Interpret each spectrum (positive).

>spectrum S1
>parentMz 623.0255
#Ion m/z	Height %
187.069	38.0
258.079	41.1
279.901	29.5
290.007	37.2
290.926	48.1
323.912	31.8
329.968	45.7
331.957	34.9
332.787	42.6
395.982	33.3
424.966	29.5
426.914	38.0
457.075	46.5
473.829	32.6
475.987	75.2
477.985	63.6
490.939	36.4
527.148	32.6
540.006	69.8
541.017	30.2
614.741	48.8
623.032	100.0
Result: Reads as inorganic or metal-containing ion. RT = 74 s

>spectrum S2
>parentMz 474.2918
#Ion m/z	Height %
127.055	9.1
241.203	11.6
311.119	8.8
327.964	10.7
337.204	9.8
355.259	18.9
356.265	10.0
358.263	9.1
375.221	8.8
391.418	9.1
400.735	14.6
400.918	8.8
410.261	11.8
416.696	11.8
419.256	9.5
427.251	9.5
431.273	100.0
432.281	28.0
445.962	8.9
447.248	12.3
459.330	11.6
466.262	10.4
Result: Mass differences fit C2H2O to 432.281. By mass alone: 127.055 C10H7+. RT = 319 s

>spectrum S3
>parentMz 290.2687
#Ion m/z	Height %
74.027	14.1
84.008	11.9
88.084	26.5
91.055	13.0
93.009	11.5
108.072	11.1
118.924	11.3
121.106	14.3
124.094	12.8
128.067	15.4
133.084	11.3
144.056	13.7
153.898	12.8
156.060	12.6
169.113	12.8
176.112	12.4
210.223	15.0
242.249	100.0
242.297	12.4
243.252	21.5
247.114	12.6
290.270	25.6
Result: Formula candidates: C16H36NO3+, score 0.15. By mass alone: 84.008 C3H2NO2+. RT = 341 s

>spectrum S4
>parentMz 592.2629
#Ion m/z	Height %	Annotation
94.076	11.8
107.092	9.1
110.023	15.9	C5H4NO2+
120.969	13.9	C2H2O4P+
131.086	10.5	C10H11+
147.082	10.9
148.087	10.2
160.134	9.8	C8H18NO2+
184.071	9.4
187.115	8.8
195.970	10.6
207.999	100.0	C3H8NNaO6P+
211.149	8.4	C16H19+
228.207	8.3
294.209	9.0
361.283	9.4
385.276	16.6
386.271	11.6
393.284	8.8
407.254	17.7
503.215	12.1	C25H37NaO7P+ (C3H7NO2 lost)
505.232	20.8
Result: Probably LPS 22:6, C28H44NO9P, as [M+Na]+. This scan alone may not settle the call. RT = 387 s

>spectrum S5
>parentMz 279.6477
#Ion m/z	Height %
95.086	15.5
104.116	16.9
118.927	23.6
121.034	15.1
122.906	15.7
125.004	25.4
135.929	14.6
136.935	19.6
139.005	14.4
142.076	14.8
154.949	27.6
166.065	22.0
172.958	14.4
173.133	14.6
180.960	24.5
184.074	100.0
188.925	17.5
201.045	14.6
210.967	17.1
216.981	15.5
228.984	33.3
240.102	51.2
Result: Unknown. RT = 391 s

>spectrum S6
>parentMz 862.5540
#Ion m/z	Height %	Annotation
104.116	3.4
146.985	5.6	C4H4O4P+
210.119	3.4
313.268	3.1
339.289	3.9
431.324	3.8
485.265	23.5
486.271	5.6
488.299	3.2
513.401	3.4
518.316	10.3
519.330	3.7
544.338	100.0
544.412	5.6
545.341	37.0
546.341	10.0
573.152	3.3
578.270	3.1
702.376	3.4
746.332	3.2
Result: Ion formula probably C46H82NNaO10P+. Another ion of the same compound would help confirm this. RT = 413 s

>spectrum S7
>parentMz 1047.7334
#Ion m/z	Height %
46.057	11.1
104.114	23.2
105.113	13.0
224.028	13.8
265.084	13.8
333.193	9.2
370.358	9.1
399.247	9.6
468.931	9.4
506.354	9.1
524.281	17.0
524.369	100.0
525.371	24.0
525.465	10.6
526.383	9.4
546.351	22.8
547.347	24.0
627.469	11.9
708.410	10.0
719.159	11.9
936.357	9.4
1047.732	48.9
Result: The ion is C52H109N2O14P2+. This scan alone may not settle the call. Some main peaks are unassigned, so the spectrum may be mixed. RT = 450 s

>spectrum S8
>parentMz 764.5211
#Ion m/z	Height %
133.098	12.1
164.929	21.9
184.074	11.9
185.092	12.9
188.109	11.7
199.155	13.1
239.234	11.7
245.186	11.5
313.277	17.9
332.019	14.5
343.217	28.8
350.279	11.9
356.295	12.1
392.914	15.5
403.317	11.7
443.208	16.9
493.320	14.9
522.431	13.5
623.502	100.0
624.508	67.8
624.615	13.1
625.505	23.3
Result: The ion is C43H75NO8P+. RT = 465 s

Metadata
Sample origin: Mus musculus
Acquired on: maXis
Sample: genotype: germ free; health: healthy; method: extraction ethanol-water (9:1); C18 positive ESI; sex: female; extract: ethanol-water (9:1)
Project: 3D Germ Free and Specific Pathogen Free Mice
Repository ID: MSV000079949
